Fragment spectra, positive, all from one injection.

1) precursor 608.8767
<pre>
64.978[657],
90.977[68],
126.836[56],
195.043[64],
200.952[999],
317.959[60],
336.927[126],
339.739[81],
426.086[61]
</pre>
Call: Reads as inorganic or metal-containing ion. RT 8.8 min.

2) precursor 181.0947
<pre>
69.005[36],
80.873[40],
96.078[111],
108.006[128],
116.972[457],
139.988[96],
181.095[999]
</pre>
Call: Ion formula probably C7H14N2NaO2+. RT 8.8 min.

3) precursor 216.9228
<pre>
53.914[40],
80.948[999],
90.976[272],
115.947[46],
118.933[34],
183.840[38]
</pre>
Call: Reads as salt cluster ion (C2O2ClF3Na3+). RT 9.0 min.

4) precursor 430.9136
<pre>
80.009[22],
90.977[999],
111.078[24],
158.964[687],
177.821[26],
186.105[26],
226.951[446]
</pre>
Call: Reads as salt cluster ion (C6H6O12Na7+). RT 9.0 min.

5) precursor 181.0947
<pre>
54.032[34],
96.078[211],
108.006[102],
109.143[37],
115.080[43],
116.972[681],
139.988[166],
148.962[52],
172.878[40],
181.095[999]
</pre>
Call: Ion formula probably C7H14N2NaO2+. RT 9.2 min.

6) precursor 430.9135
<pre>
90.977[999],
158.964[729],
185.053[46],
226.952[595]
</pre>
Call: Reads as salt cluster ion (C6H6O12Na7+). RT 9.4 min.

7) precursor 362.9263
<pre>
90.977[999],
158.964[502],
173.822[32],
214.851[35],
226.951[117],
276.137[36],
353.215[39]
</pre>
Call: Reads as salt cluster ion (C5H5O10Na6+). RT 9.5 min.

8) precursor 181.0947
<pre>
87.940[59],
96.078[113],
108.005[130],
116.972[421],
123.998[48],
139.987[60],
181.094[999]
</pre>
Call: Composition C7H14N2NaO2+; not identified further. A better scan would help confirm this. RT 9.6 min.

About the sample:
Source given for the study: environmental samples
Acquired on: Q Exactive
Sample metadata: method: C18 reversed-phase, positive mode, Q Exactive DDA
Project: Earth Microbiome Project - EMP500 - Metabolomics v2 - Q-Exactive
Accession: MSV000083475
